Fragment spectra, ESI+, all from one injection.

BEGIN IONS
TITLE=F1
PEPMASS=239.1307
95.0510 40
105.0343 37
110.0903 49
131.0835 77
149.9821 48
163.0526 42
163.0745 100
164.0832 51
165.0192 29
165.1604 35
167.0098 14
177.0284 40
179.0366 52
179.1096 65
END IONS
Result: Precursor loses C2H4O2 to 179.1096, C5H7NO3 to 110.0903. Fragments with one fitting formula: 95.0510 C6H7O+. Elutes at 3.9 min.

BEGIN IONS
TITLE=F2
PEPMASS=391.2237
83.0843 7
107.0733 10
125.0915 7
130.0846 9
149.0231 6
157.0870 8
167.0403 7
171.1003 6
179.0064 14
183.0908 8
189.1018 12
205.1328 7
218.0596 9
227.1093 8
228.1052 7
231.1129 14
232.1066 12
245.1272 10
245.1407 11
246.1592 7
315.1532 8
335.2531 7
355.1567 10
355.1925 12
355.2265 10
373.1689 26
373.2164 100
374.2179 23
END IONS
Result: Precursor loses H2O to 373.2164. Fragments with one fitting formula: 83.0843 C6H11+. Elutes at 3.9 min.

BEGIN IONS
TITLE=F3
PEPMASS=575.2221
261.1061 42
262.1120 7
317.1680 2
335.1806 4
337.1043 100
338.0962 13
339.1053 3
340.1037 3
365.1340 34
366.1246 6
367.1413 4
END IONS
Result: Likely formula C31H36O9 ([M+Na]+, ion C31H36NaO9+). Confidence 0.75. Elutes at 4.0 min.

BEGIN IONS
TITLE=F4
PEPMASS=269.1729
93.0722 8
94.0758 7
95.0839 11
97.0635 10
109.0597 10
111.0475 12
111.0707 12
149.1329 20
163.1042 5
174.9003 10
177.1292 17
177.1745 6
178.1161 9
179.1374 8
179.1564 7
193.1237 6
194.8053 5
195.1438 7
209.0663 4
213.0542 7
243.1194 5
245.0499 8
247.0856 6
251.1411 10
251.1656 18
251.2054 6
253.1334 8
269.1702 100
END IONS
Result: Ranked ion formulas (unconfirmed): C15H25O4+ (score 0.73, explains 35%). The first would be C15H24O4 as [M+H]+. Under C15H25O4+: fragments: 251.1656 C15H23O3+, 193.1237 C12H17O2+, 177.1292 C12H17O+, 149.1329 C11H17+, 97.0635 C6H9O+, 95.0839 C7H11+. Elutes at 4.0 min.

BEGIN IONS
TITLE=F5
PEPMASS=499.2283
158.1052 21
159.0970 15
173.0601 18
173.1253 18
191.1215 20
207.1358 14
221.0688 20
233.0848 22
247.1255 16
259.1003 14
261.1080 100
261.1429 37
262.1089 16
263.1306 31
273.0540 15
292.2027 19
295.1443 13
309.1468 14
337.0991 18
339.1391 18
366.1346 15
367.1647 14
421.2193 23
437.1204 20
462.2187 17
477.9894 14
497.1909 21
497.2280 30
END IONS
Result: Composition C26H36NaO8+; not identified further. This ion alone may not settle the call. Elutes at 4.0 min.

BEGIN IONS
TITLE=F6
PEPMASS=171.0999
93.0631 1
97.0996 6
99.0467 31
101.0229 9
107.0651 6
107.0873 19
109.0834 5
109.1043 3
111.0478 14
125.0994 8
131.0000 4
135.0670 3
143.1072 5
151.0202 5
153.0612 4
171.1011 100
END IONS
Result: Composition C9H15O3+; not identified further. This scan alone may not settle the call. Elutes at 4.0 min.

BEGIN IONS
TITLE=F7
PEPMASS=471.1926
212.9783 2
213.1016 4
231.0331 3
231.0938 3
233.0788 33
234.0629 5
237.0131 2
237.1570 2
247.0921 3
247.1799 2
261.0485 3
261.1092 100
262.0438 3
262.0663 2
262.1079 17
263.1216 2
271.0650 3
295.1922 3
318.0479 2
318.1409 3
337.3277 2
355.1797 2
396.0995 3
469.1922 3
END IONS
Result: Best ion formula, uncertain: C24H32NaO8+. This scan alone may not settle the call. Confidence 0.70. Elutes at 4.1 min.

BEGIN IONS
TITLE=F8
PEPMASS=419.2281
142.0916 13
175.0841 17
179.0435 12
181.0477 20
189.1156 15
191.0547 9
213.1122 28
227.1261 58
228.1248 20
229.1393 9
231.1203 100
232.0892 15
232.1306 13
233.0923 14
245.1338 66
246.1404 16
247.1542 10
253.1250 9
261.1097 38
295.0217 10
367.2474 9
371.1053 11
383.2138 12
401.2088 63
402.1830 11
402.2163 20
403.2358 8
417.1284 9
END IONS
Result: Best ion formula, uncertain: C20H35O9+. This scan alone may not settle the call. Some main peaks are unassigned, so the spectrum may be mixed. Elutes at 4.1 min.

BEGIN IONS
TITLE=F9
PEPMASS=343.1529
99.0800 4 C6H11O+
105.0310 25
106.0438 3
123.0408 5
150.0219 4
155.0760 6
160.9918 4
163.0242 11
163.0417 6
163.0745 100 C10H11O2+
164.0724 13
165.0645 5
179.1130 5
183.0777 5
193.0923 4
193.1201 5 C12H17O2+
194.1111 4
209.1055 5
223.1366 5
265.1799 5
273.1827 3
283.2672 3
297.2095 3
301.2041 3
306.1254 3
323.1519 3
327.1126 4
343.1530 4 precursor
END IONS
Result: [M+H]+ of C20H22O5; best candidate, uncertain: Di(propylene glycol) dibenzoate, CC(COCC(C)OC(=O)c1ccccc1)OC(=O)c1ccccc1. Confidence 0.52. Elutes at 4.1 min.
Chance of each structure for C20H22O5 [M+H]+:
Di(propylene glycol) dibenzoate, CC(COCC(C)OC(=O)c1ccccc1)OC(=O)c1ccccc1: 0.52
2-(2-benzoyloxypropoxy)propyl benzoate, CC(COC(=O)c1ccccc1)OCC(C)OC(=O)c1ccccc1: 0.10
3-(3-benzoyloxypropoxy)propyl benzoate, O=C(OCCCOCCCOC(=O)c1ccccc1)c1ccccc1: 0.05
not listed: 0.33

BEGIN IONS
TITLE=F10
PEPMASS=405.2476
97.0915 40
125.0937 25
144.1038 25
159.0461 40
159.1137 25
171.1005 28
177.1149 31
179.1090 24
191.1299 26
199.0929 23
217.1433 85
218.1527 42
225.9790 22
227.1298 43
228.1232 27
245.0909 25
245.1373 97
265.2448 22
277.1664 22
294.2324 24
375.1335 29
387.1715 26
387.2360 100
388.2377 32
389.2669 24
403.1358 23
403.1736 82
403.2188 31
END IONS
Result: Composition C20H37O8+; not identified further. This scan alone may not settle the call. Some main peaks are unassigned, so the spectrum may be mixed. Elutes at 4.1 min.

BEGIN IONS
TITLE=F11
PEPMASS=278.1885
91.0390 1
91.0557 3 C7H7+
93.0611 1
95.0917 1
105.0698 4 C8H9+
106.0742 1
107.0878 1
117.0656 2
119.0868 1 C9H11+
154.0863 1
164.0586 1
178.0817 2
179.0847 5 C14H11+ (C6H13N lost)
191.0519 1
191.0808 4
192.0873 3
203.0902 3
204.0318 1
204.0858 2
205.0943 2
218.1064 5
233.0543 1
233.0788 1
233.1333 16 C18H17+ (C2H7N lost)
234.1362 4
249.2297 1
259.1696 1
278.1895 100 precursor
END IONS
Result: Composition C20H24N+; not identified further. This scan alone may not settle the call. Confidence 0.96. Elutes at 4.1 min.

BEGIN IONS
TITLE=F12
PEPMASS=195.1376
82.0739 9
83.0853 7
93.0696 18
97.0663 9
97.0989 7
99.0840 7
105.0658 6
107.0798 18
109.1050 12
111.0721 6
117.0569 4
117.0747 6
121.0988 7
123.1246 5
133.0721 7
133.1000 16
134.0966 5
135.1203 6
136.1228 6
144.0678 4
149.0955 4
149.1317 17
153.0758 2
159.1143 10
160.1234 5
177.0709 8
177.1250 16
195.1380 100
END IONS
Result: Composition C12H19O2+; not identified further. Elutes at 4.2 min.

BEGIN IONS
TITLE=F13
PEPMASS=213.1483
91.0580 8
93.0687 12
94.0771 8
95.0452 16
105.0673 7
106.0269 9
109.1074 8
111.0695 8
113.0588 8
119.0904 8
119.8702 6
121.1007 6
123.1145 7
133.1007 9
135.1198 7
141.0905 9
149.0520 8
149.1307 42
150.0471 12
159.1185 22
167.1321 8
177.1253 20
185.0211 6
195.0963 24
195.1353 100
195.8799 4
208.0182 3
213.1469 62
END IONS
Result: Likely formula C12H20O3 ([M+H]+, ion C12H21O3+). Elutes at 4.2 min.

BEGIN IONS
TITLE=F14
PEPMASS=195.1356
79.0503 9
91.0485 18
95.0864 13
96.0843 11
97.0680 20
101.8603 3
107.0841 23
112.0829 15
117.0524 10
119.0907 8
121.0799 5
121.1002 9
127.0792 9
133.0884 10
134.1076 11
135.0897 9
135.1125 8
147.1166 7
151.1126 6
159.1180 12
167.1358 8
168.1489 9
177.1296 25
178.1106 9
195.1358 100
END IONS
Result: Composition C12H19O2+; not identified further. This scan alone may not settle the call. Elutes at 4.2 min.

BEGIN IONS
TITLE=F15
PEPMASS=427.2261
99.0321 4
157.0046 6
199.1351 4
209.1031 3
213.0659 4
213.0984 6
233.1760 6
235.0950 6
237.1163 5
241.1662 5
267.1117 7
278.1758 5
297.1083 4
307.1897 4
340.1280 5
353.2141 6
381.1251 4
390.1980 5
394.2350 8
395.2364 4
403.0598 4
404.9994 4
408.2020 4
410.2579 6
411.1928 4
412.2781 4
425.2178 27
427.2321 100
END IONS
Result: Best ion formula, uncertain: C20H36NaO8+. This ion alone may not settle the call. Elutes at 4.2 min.

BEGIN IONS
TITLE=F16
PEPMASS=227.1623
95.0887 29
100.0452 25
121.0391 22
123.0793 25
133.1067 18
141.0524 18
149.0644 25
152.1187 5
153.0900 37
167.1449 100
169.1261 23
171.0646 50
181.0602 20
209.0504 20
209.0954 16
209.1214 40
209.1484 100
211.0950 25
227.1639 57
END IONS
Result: Best ion formula, uncertain: C13H23O3+. This scan alone may not settle the call. Elutes at 4.2 min.

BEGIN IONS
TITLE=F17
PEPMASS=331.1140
105.0242 5
105.0352 3 C7H5O+
118.0857 4
135.0726 3
149.0221 4
149.0568 51 C7H10NaO2+
150.0592 5
159.0376 3
167.0585 3
174.1035 3
177.0793 8
185.1196 6
189.1510 3
195.0493 5
215.0472 4
231.1364 5
258.7247 4
277.1688 4
277.2047 4
289.0842 5
293.1712 6
293.1982 10
294.2103 4
295.1377 5
295.2256 3
315.1224 4
329.1233 4
331.1114 100 precursor
END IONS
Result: Best ion formula, uncertain: C16H20NaO6+. Confidence 0.58. Elutes at 4.3 min.
Chance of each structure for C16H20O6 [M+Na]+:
diethyl 2-[1-(1,3-benzodioxol-5-yl)ethyl]propanedioate, CCOC(=O)C(C(=O)OCC)C(C)c1ccc2c(c1)OCO2: 0.14
not listed: 0.86

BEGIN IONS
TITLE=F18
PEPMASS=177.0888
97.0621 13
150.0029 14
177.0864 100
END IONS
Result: Composition C9H14NaO2+; not identified further. This ion alone may not settle the call. Elutes at 4.3 min.

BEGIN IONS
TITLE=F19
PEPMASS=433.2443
93.0681 5 C7H9+
107.0826 5
125.0968 13 C8H13O+
171.0856 6
171.0995 5 C9H15O3+
189.0967 7
189.1152 8
190.1180 6
225.1320 5 C9H21O6+
227.1287 61 C12H19O4+
228.1239 10
229.1353 5
231.1164 10 C18H15+
245.0990 17 C11H17O6+
245.1370 100 C12H21O5+
246.1366 18
253.1043 5
260.0596 6
261.1139 7
263.1599 5
279.2009 5
392.7874 5
397.2116 9
398.2277 8
415.2252 44
416.1970 10
416.2350 8
431.2474 6
END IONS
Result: Best ion formula, uncertain: C21H37O9+. Elutes at 4.3 min.

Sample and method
Source given for the study: environmental samples
Mass spectrometer: maXis
Study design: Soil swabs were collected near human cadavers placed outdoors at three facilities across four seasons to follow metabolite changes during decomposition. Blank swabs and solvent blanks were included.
Sample: material: soil swab near human cadaver; treatment: cadaver decomposition; setting: semi-arid steppe facility; method: reverse phase C18, positive ESI, maXis II
Data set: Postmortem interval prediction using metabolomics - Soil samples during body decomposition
